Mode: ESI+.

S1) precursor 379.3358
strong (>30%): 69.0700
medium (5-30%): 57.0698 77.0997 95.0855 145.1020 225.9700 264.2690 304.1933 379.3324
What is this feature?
Tentatively Ergosterol, CC(C)C(C)C=CC(C)C1CCC2C3=CC=C4CC(O)CCC4(C)C3CCC21C or a related isomer (C28H44O, [M+H-H2O]+). Eluted at 5.8 min. Collision energy 30.
Structure candidates, most likely first: Ergosterol, CC(C)C(C)C=CC(C)C1CCC2C3=CC=C4CC(O)CCC4(C)C3CCC21C as [M+H-H2O]+ (0.42); [(4Z,6Z)-5,6,7-tripropyltrideca-4,6-dien-8-yn-4-yl]benzene, CCCCC#CC(CCC)=C(CCC)C(CCC)=C(CCC)c1ccccc1 as [M+H]+ (0.04); not listed (0.54)
Peaks: 57.0698 = C4H9+; 69.0700 = C5H9+; 95.0855 = C7H11+; 145.1020 = C11H13+; 379.3324 = C28H43+ (precursor)

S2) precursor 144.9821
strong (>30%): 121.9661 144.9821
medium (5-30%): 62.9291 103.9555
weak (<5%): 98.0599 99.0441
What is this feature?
Likely inorganic or metal-containing ion. Eluted at 5.8 min. Collision energy 30.

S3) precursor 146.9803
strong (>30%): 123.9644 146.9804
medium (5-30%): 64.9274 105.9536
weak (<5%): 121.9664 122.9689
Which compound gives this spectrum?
Likely inorganic or metal-containing ion. Eluted at 5.8 min. Collision energy 30.

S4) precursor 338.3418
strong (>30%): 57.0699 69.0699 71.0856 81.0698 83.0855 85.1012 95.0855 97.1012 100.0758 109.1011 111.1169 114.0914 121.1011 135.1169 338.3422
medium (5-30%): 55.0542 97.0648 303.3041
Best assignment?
Ion C22H44NO+, likely [M+H]+ of C22H43NO; structure open. Eluted at 5.8 min. Collision energy 30.
Peaks: 55.0542 = C4H7+; 57.0699 = C4H9+; 69.0699 = C5H9+; 71.0856 = C5H11+; 81.0698 = C6H9+; 83.0855 = C6H11+; 85.1012 = C6H13+; 95.0855 = C7H11+; 97.0648 = C6H9O+; 97.1012 = C7H13+; 100.0758 = C5H10NO+; 109.1011 = C8H13+; 111.1169 = C8H15+; 114.0914 = C6H12NO+; 121.1011 = C9H13+; 135.1169 = C10H15+; 303.3041 = C22H39+; 338.3422 = C22H44NO+ (precursor)

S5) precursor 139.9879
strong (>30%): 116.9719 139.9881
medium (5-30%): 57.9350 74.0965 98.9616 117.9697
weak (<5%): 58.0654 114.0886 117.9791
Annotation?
Likely inorganic or metal-containing ion. This scan alone may not settle the call. Eluted at 5.8 min. Collision energy 30.

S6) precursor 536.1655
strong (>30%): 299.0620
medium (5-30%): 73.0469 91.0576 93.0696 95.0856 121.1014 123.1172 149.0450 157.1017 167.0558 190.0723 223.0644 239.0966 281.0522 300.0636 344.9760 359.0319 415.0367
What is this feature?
Fragments with one fitting formula: 157.1017 C12H13+, 123.1172 C9H15+, 121.1014 C9H13+, 95.0856 C7H11+, 93.0696 C7H9+. Eluted at 5.8 min. Collision energy 30.

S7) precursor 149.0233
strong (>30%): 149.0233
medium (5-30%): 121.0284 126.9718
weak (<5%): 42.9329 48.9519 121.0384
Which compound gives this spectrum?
Ion formula C8H5O3+; adduct and structure open. Eluted at 5.8 min. Collision energy 30.

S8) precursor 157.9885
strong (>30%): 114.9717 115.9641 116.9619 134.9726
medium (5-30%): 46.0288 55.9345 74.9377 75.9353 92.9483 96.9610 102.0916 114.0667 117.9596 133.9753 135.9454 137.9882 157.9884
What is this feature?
Likely inorganic or metal-containing ion. Eluted at 5.8 min. Collision energy 30.

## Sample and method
Acquired on: Thermo Orbitrap Exploris 120
Study design: Psychrophilic and thermophilic bacterial isolates from raw cow milk were re-inoculated into sterilized milk to profile their metabolites. The study asks how the two groups differ in metabolic signatures relevant to milk spoilage and safety. Each isolate has one run per ion mode.
Run details: group: thermophile; method: positive ion mode; strain: isolate ER1; treatment: thermophilic isolate inoculated, 55 C for 48 hours; material: sterilized milk culture
Data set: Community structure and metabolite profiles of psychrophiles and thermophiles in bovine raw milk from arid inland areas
